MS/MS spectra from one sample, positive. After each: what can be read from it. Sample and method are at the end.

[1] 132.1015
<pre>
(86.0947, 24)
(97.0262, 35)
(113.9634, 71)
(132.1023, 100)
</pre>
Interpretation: Likely formula C6H13NO2 ([M+H]+, ion C6H14NO2+). Retention time: 1.7 min.

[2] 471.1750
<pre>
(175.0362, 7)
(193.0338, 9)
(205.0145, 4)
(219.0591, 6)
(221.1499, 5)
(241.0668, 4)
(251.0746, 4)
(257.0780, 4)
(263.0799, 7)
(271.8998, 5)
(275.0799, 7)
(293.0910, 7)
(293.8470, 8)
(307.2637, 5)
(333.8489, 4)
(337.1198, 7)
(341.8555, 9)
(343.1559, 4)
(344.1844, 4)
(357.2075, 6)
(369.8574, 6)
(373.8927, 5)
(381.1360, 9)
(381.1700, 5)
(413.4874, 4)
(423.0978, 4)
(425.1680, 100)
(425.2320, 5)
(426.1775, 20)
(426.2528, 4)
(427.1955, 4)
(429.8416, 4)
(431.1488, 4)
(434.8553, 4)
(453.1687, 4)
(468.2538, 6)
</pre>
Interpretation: Losses from the precursor: CH2O2 to 425.1680. Ranked ion formulas (unconfirmed): C24H27N2O8+ (score 0.24, explains 63%). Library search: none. Retention time: 2.2 min.

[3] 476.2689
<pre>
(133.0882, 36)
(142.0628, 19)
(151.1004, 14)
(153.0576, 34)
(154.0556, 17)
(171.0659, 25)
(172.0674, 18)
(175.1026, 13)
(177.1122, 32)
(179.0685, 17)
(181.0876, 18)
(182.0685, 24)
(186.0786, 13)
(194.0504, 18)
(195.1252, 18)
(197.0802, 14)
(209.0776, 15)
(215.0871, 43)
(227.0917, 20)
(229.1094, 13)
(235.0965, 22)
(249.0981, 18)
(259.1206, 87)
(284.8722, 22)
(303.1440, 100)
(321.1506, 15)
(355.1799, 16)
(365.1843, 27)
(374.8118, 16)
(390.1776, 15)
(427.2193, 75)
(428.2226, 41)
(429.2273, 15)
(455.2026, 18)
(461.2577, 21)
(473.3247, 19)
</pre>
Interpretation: Ranked ion formulas (unconfirmed): C23H42NO7S+ (score 0.19, explains 88%). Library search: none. Retention time: 2.3 min.

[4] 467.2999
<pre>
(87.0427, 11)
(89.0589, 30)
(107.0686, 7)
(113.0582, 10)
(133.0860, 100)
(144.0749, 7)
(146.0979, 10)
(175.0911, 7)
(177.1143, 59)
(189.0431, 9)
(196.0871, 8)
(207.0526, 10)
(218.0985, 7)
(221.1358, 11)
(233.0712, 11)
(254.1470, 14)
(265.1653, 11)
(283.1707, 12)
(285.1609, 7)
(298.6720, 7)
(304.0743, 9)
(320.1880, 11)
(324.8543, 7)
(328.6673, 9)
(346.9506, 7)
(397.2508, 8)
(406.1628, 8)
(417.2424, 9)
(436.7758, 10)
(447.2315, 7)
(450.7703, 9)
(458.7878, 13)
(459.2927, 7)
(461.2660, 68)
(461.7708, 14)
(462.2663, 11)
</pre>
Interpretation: Tentative composition C26H43O7+. Retention time: 3.4 min.
Assigned peaks: 87.0427 = C4H7O2+; 107.0686 = C4H11O3+; 113.0582 = C6H9O2+; 207.0526 = C7H11O7+; 265.1653 = C12H25O6+

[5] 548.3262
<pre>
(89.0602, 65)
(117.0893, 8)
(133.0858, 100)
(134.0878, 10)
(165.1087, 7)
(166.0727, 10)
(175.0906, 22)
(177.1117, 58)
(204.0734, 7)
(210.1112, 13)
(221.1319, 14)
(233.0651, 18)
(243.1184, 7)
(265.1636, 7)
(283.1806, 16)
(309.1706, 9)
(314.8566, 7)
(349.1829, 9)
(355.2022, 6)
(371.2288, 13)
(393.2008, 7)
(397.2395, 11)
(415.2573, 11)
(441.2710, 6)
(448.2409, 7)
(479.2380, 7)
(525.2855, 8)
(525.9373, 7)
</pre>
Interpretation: Tentative composition C23H50NO13+. Retention time: 3.9 min.
Possible structures for C23H46O13 [M+NH4]+ (probability): O=C(O)CCOCCOCCOCCOCCOCCOCCOCCOCCOCCOCCO 43%; not listed 57%
Assigned peaks: 89.0602 = C4H9O2+; 117.0893 = C6H13O2+; 133.0858 = C6H13O3+; 166.0727 = C5H12NO5+; 177.1117 = C8H17O4+; 210.1112 = C11H16NO3+; 221.1319 = C17H17+; 233.0651 = C9H13O7+; 243.1184 = C19H15+; 265.1636 = C12H25O6+; 371.2288 = C16H35O9+; 397.2395 = C18H37O9+; 441.2710 = C20H41O10+; 448.2409 = C17H38NO12+

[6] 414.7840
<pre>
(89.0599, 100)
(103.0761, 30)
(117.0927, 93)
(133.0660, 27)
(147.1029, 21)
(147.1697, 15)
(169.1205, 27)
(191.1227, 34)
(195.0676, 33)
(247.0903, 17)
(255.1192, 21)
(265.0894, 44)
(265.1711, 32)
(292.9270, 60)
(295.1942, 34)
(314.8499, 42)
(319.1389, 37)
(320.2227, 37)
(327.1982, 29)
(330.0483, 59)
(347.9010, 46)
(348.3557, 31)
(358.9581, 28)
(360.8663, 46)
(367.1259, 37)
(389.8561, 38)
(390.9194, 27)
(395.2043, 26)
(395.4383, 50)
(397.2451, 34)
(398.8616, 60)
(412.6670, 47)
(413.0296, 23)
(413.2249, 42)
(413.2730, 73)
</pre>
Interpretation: Low-mass fragments fit 117.0927 C6H13O2+, 89.0599 C4H9O2+. No confident formula. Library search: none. Retention time: 4.2 min.

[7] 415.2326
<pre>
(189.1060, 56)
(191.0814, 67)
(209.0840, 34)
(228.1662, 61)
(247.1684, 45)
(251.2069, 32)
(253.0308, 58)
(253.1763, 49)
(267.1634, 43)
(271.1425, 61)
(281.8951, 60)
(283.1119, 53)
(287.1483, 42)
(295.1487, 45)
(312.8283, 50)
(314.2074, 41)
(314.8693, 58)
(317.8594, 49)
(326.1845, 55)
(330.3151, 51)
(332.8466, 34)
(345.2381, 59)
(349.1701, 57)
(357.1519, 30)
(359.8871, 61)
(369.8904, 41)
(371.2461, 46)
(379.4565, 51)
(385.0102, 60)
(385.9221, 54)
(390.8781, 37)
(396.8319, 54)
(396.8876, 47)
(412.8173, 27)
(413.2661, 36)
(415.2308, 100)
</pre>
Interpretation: Losses from the precursor: CO2 to 371.2461, C6H10O5 to 253.1763. No confident formula. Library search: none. Retention time: 4.3 min.

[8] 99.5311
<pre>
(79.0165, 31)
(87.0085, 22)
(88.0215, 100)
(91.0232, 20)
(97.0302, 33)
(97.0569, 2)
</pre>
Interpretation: No confident formula. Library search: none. Retention time: 4.3 min.

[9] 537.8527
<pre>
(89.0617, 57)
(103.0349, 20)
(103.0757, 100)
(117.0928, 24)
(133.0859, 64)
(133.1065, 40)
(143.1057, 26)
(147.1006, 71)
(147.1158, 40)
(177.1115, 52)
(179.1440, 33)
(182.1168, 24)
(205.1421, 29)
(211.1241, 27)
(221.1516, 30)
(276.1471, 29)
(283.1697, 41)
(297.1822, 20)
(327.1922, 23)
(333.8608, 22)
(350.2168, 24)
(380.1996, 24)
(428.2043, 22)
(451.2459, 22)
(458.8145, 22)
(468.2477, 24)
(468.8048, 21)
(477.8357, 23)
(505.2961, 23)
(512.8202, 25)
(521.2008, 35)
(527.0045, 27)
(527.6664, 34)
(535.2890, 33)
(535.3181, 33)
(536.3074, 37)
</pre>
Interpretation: Losses from the precursor: C2H4O2 to 477.8357. Low-mass fragments fit 117.0928 C6H13O2+, 89.0617 C4H9O2+. No confident formula. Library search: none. Retention time: 4.4 min.

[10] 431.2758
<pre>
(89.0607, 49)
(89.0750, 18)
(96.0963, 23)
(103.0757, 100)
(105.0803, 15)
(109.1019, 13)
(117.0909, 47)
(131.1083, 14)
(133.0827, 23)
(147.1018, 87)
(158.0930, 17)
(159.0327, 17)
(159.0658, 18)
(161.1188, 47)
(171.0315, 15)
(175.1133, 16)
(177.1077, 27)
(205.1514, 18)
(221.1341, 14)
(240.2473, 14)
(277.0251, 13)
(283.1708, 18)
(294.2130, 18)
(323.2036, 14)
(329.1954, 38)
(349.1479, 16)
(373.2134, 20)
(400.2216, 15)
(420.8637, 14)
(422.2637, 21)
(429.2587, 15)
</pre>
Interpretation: Low-mass fragments fit 109.1019 C8H13+, 89.0607 C4H9O2+. No confident formula. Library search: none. Retention time: 4.6 min.

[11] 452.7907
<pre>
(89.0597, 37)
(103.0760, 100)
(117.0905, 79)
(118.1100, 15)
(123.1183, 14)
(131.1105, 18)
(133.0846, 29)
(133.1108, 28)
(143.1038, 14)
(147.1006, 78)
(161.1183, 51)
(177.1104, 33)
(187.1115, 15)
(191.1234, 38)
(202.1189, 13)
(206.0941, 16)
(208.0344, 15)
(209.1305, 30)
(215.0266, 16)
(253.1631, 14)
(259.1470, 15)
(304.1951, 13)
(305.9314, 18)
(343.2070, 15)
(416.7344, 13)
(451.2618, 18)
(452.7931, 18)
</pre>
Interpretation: Low-mass fragments fit 123.1183 C9H15+, 89.0597 C4H9O2+. No confident formula. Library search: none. Retention time: 4.6 min.

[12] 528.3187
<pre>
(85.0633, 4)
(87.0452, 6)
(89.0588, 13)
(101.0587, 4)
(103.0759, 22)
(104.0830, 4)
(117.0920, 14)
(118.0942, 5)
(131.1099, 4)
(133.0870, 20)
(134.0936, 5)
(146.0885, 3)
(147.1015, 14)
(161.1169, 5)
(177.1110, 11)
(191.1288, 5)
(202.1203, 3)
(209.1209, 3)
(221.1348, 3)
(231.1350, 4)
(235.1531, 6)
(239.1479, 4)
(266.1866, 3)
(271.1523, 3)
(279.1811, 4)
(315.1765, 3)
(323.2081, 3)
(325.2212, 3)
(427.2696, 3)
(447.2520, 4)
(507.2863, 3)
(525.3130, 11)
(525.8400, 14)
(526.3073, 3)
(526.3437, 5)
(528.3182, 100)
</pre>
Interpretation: Low-mass fragments fit 104.0830 C3H10N3O+, 89.0588 C4H9O2+, 87.0452 C4H7O2+. Ranked ion formulas (unconfirmed): C27H46NO9+ (score 0.23, explains 72%). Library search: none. Retention time: 4.9 min.

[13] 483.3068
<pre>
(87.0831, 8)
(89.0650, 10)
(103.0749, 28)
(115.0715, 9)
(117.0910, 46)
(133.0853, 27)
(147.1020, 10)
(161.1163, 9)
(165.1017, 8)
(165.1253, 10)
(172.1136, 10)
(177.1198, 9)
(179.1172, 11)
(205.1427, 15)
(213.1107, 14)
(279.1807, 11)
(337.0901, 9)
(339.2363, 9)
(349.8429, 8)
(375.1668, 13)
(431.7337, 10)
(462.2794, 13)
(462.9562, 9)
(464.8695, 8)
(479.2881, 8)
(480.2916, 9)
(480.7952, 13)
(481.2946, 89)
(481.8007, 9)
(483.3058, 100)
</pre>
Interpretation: Ranked ion formulas (unconfirmed): C25H43N2O7+ (score 0.24, explains 71%). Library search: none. Retention time: 5.6 min.

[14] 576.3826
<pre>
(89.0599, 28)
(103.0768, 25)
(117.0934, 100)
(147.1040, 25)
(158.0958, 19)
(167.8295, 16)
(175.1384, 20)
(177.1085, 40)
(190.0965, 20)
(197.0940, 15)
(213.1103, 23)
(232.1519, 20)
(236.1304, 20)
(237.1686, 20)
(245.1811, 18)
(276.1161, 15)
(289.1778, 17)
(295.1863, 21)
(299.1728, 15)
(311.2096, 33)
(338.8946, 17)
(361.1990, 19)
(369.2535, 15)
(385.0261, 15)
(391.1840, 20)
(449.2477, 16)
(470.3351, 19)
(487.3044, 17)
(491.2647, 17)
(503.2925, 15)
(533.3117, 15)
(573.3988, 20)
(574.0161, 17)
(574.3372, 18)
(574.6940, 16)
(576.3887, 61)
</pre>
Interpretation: Low-mass fragments fit 89.0599 C4H9O2+. No confident formula. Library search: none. Retention time: 5.8 min.

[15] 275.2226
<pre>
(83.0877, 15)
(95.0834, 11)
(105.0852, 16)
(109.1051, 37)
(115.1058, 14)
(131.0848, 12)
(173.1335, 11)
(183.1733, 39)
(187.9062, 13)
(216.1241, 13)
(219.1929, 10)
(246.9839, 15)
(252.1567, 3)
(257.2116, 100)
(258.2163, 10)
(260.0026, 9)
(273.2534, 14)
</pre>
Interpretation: Probably MG 12:0, C15H30O4, as [M+H]+. Retention time: 5.8 min.

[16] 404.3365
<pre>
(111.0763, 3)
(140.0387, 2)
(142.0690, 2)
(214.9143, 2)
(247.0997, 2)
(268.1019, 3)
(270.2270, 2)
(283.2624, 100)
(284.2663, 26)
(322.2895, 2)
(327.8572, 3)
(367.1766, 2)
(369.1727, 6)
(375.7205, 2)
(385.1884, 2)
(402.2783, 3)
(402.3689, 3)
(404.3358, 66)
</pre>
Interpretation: Likely formula C22H42O5 ([M+NH4]+, ion C22H46NO5+). This scan alone may not settle the call. Retention time: 6.1 min.
Possible structures for C22H42O5 [M+NH4]+ (probability): 2-(2-acetyloxyethoxy)ethyl hexadecanoate, CCCCCCCCCCCCCCCC(=O)OCCOCCOC(C)=O 36%; 2-(3-methoxy-3-oxopropoxy)ethyl hexadecanoate, CCCCCCCCCCCCCCCC(=O)OCCOCCC(=O)OC 5%; not listed 59%
Assigned peaks: 283.2624 = C18H35O2+; 404.3358 = precursor

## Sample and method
Species: Homo sapiens
Mass spectrometer: maXis
Sample metadata: clinical group: healthy; method: C18 reverse phase, ESI positive, maXis; material: facial skin swab; extract: ethanol-water 1:1
Title: Shiseido skin samples
Tags: skin, beauty products
